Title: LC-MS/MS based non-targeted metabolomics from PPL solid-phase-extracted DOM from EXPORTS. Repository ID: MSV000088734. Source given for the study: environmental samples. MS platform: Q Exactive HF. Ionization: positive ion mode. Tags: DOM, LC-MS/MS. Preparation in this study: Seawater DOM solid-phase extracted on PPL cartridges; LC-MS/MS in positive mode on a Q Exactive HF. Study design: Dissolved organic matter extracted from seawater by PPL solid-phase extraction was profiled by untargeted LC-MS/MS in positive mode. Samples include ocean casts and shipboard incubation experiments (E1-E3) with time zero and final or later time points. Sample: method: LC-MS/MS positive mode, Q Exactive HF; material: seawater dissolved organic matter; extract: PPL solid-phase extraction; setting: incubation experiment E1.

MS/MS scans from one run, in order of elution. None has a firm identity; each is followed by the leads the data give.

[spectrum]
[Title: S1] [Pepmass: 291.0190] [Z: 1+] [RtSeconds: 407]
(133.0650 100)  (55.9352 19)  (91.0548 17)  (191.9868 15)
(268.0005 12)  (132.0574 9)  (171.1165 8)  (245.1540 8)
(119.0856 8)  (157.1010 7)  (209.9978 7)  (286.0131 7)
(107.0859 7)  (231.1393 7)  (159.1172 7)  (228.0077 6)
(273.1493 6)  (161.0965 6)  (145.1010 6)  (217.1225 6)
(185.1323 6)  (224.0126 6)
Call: Fragments with one fitting formula: 107.0859 C8H11+, 91.0548 C7H7+.

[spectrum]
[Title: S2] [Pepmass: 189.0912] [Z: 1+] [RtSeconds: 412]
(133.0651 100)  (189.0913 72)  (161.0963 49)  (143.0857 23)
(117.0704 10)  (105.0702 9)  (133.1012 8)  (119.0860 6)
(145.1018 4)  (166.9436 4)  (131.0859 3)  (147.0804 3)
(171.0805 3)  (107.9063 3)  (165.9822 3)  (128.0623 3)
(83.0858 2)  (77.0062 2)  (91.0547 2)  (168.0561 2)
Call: Ion formula probably C12H13O2+. The call may need more than this one scan.
Annotated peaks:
  105.0702 C8H9+ loss of C4H4O2
  117.0704 C9H9+ loss of C3H4O2
  119.0860 C9H11+ loss of C3H2O2
  133.0651 C9H9O+ loss of C3H4O
  133.1012 C10H13+ loss of C2O2
  143.0857 C11H11+ loss of CH2O2
  145.1018 C11H13+ loss of CO2
  161.0963 C11H13O+ loss of CO
  189.0913 C12H13O2+ precursor

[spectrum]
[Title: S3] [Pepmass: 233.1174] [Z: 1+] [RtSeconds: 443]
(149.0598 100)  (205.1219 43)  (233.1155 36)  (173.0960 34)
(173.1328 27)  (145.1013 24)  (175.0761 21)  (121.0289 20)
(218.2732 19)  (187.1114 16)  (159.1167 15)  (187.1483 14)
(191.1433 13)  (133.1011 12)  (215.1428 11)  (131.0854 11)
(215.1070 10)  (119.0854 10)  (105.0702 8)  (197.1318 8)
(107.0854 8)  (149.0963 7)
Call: Likely formula C14H18O4 ([M+H-H2O]+, ion C14H17O3+). Likely class: Organooxygen compounds. This scan alone may not settle the call.
Structure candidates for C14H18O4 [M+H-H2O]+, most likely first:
  6-(4-ethoxyphenyl)-6-oxohexanoic acid, CCOc1ccc(C(=O)CCCCC(=O)O)cc1 (8%)
  5-(4-ethoxyphenyl)-3-methyl-5-oxopentanoic acid, CCOc1ccc(C(=O)CC(C)CC(=O)O)cc1 (3%)
  not listed (89%)
Annotated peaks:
  105.0702 C8H9+
  107.0854 C8H11+
  119.0854 C9H11+
  121.0289 C7H5O2+
  131.0854 C10H11+
  133.1011 C10H13+
  145.1013 C11H13+ loss of C3H4O3
  149.0598 C9H9O2+ loss of C5H8O
  149.0963 C10H13O+ loss of C4H4O2
  159.1167 C12H15+ loss of C2H2O3
  173.0960 C12H13O+ loss of C2H4O2
  175.0761 C11H11O2+ loss of C3H6O
  215.1070 C14H15O2+ loss of H2O
  233.1155 C14H17O3+ precursor

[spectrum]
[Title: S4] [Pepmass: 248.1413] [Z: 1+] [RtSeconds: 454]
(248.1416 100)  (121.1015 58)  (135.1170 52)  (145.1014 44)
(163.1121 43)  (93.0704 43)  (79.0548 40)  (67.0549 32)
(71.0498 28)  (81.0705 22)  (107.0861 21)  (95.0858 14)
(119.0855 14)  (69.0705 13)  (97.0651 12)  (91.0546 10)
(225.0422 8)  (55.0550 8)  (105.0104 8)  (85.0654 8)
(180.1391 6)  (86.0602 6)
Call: Fragments with one fitting formula: 163.1121 C11H15O+, 145.1014 C11H13+, 135.1170 C10H15+, 121.1015 C9H13+, 119.0855 C9H11+, 107.0861 C8H11+, 97.0651 C6H9O+, 95.0858 C7H11+, 93.0704 C7H9+, 91.0546 C7H7+, 86.0602 C4H8NO+, 85.0654 C5H9O+, 81.0705 C6H9+, 79.0548 C6H7+, 71.0498 C4H7O+, 69.0705 C5H9+, 67.0549 C5H7+.

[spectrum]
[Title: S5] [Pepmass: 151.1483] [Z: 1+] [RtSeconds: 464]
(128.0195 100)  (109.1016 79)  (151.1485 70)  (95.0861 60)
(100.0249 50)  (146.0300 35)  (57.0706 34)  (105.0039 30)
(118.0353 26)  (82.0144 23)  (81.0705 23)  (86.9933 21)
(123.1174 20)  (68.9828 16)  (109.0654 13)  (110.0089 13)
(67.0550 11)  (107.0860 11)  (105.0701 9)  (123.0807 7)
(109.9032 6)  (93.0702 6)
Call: The ion is C11H19+.

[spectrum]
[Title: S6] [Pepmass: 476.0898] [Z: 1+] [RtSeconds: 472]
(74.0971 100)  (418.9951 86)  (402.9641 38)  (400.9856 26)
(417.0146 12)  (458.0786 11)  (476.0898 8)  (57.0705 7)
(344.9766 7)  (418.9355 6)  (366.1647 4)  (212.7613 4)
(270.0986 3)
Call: Fragments with one fitting formula: 74.0971 C4H12N+, 57.0705 C4H9+.

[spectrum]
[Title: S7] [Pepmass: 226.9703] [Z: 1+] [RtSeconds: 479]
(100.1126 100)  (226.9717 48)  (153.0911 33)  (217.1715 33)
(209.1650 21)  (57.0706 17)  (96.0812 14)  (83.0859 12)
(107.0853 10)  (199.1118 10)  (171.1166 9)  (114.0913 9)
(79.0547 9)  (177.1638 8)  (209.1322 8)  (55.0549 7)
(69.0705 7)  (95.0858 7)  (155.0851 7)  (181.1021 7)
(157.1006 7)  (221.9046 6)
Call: No confident match or formula.

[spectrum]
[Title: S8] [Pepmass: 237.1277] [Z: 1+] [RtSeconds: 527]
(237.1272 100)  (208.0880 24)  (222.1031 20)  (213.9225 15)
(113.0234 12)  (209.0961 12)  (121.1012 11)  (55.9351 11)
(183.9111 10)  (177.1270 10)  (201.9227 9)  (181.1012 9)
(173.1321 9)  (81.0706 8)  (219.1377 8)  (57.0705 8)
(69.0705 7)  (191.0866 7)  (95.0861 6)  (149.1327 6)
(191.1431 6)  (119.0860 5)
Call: Ion formula probably C17H17O+.

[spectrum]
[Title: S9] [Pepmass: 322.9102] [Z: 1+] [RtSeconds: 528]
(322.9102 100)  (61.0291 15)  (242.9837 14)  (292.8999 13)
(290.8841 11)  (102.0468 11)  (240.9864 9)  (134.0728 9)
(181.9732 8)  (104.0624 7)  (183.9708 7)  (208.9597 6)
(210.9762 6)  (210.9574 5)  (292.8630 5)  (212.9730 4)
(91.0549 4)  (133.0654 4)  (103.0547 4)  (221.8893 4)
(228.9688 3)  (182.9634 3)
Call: Neutral losses: CH2O to 292.8999, CH4O to 290.8841. Fragments with one fitting formula: 103.0547 C8H7+, 91.0549 C7H7+, 61.0291 C2H5O2+.

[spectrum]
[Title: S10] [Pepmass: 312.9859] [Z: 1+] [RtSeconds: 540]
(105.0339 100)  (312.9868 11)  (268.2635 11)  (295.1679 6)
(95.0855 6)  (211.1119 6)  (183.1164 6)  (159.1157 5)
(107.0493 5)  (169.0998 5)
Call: Tentative formulas, best first: C16H10BrO2+, score 0.12. Fragments with one fitting formula: 107.0493 C7H7O+, 95.0855 C7H11+.

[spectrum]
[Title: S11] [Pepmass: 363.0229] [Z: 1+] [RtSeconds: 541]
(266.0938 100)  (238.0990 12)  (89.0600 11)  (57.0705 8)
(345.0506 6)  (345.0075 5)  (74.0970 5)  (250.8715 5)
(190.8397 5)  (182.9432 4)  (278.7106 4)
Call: Ion formula probably C17H16BrO4+.
Structure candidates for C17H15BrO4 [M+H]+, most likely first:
  3-(4-bromophenyl)-3-(3,4-dimethoxyphenyl)prop-2-enoic acid, COc1ccc(C(=CC(=O)O)c2ccc(Br)cc2)cc1OC (14%)
  3-(5-bromo-2,3-dimethoxyphenyl)-2-phenylprop-2-enoic acid, COc1cc(Br)cc(C=C(C(=O)O)c2ccccc2)c1OC (4%)
  not listed (82%)
Annotated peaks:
  57.0705 C4H9+
  238.0990 C16H14O2+•
  266.0938 C17H14O3+•

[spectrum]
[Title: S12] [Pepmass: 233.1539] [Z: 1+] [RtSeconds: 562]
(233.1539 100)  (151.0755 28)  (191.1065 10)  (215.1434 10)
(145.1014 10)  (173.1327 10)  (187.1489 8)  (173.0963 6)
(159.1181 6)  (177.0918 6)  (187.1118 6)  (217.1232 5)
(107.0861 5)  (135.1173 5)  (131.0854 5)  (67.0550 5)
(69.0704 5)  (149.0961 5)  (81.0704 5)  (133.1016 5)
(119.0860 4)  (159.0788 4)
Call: Tentatively C=C1C(=O)OC2CC3(C)CCCC(=C)C3CC12 (C15H20O2, [M+H]+).
Structure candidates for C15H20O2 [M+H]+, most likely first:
  C=C1C(=O)OC2CC3(C)CCCC(=C)C3CC12 (63%)
  Frullanolide, C=C1C(=O)OC2C3=C(C)CCCC3(C)CCC12 (5%)
  not listed (32%)
Annotated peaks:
  67.0550 C5H7+
  69.0704 C5H9+
  81.0704 C6H9+
  107.0861 C8H11+
  119.0860 C9H11+
  131.0854 C10H11+
  133.1016 C10H13+
  135.1173 C10H15+ loss of C5H6O2
  145.1014 C11H13+ loss of C4H8O2
  149.0961 C10H13O+ loss of C5H8O
  151.0755 C9H11O2+ loss of C6H10
  159.1181 C12H15+ loss of C3H6O2
  173.0963 C12H13O+ loss of C3H8O
  173.1327 C13H17+ loss of C2H4O2
  177.0918 C11H13O2+ loss of C4H8
  187.1118 C13H15O+ loss of C2H6O
  187.1489 C14H19+ loss of CH2O2
  191.1065 C12H15O2+ loss of C3H6
  215.1434 C15H19O+ loss of H2O
  217.1232 C14H17O2+ loss of CH4
  233.1539 C15H21O2+ precursor

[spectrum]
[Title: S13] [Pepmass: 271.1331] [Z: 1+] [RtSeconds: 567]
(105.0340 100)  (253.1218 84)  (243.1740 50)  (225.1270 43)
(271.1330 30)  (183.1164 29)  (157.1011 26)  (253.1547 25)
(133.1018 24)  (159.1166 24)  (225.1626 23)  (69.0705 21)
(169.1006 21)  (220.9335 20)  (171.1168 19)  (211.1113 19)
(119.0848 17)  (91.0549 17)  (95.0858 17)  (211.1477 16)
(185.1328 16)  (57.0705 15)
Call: Ion formula probably C17H19O3+. May be an in-source fragment.

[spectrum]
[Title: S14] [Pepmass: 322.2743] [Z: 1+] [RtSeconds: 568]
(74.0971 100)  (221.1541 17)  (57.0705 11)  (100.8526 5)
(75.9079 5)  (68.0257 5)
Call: Likely formula C20H35NO2 ([M+H]+, ion C20H36NO2+).
Annotated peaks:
  57.0705 C4H9+
  74.0971 C4H12N+
  221.1541 C14H21O2+

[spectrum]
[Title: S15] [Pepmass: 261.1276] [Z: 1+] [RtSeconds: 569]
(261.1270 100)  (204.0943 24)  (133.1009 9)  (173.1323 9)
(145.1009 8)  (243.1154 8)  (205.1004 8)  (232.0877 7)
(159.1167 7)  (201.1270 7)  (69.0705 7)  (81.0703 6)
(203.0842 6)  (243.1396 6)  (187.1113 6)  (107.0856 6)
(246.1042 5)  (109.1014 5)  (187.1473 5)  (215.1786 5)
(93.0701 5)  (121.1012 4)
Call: Ion formula probably C19H17O+.

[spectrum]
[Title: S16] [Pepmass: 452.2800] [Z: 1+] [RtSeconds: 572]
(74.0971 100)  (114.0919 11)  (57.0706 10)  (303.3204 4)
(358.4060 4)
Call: Ion formula probably C28H38NO4+.
Annotated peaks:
  57.0706 C4H9+
  74.0971 C4H12N+
  114.0919 C6H12NO+

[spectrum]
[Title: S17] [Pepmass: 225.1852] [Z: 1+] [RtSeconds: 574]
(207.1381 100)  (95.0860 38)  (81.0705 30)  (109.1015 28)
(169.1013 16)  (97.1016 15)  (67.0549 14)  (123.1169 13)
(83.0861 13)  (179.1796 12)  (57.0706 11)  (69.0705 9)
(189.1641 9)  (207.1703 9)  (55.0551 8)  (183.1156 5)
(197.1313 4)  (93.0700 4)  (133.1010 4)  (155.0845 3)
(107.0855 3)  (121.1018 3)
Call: The ion is C14H25O2+.
Annotated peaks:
  55.0551 C4H7+
  57.0706 C4H9+
  67.0549 C5H7+
  69.0705 C5H9+
  81.0705 C6H9+
  83.0861 C6H11+
  95.0860 C7H11+
  97.1016 C7H13+
  109.1015 C8H13+
  123.1169 C9H15+
  179.1796 C13H23+ loss of CH2O2
  189.1641 C14H21+ loss of 2 H2O

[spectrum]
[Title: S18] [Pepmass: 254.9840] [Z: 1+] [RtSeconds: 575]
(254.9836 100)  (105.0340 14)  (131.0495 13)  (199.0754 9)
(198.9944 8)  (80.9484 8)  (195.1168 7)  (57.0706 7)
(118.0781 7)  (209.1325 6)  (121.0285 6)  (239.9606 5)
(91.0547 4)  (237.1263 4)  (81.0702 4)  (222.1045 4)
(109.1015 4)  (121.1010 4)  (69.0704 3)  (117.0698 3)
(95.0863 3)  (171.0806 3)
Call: Unassigned.

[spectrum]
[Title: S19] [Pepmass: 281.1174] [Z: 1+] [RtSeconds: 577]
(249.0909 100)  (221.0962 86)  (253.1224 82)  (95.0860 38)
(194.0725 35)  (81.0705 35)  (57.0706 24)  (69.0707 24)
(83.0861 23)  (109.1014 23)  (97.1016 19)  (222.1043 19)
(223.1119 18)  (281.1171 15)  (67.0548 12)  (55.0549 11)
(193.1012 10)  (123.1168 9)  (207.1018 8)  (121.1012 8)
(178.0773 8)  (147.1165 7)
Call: The ion is C18H17O3+.
Annotated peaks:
  55.0549 C4H7+
  57.0706 C4H9+
  67.0548 C5H7+
  69.0707 C5H9+
  81.0705 C6H9+
  83.0861 C6H11+
  95.0860 C7H11+
  193.1012 C15H13+ loss of C3H4O3
  194.0725 C14H10O+•
  221.0962 C16H13O+ loss of C2H4O2
  222.1043 C16H14O+•
  223.1119 C16H15O+ loss of C2H2O2
  253.1224 C17H17O2+ loss of CO
  281.1171 C18H17O3+ precursor

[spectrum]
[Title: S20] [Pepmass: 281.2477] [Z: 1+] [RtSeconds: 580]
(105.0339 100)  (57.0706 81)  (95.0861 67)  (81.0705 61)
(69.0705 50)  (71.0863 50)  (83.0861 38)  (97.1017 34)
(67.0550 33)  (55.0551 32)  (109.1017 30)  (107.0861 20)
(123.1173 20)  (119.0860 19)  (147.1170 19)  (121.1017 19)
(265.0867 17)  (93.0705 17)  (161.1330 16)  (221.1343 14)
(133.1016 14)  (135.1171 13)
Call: The ion is C18H33O2+. Likely class: Fatty Acyls.
Annotated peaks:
  55.0551 C4H7+
  57.0706 C4H9+
  67.0550 C5H7+
  69.0705 C5H9+
  71.0863 C5H11+
  81.0705 C6H9+
  83.0861 C6H11+
  93.0705 C7H9+
  95.0861 C7H11+
  97.1017 C7H13+
  107.0861 C8H11+
  109.1017 C8H13+
  119.0860 C9H11+
  121.1017 C9H13+
  123.1173 C9H15+
  133.1016 C10H13+
  135.1171 C10H15+
  147.1170 C11H15+

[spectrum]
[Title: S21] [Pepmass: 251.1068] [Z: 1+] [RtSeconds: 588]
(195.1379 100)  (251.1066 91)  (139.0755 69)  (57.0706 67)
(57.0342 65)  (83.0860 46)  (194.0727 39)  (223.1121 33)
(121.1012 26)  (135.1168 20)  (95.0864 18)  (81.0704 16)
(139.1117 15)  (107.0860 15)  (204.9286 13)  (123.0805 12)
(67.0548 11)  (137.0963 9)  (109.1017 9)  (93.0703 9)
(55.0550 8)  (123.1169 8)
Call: Ion formula probably C17H15O2+.

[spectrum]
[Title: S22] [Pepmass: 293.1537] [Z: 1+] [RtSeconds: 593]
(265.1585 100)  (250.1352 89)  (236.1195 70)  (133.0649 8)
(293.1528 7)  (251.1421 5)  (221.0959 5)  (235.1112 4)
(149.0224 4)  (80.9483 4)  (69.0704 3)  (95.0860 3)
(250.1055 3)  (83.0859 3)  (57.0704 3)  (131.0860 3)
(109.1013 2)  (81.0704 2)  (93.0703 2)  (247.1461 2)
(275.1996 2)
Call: The ion is C20H21O2+.
Annotated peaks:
  133.0649 C9H9O+
  221.0959 C16H13O+ loss of C4H8O
  236.1195 C17H16O+•
  250.1352 C18H18O+•
  293.1528 C20H21O2+ precursor
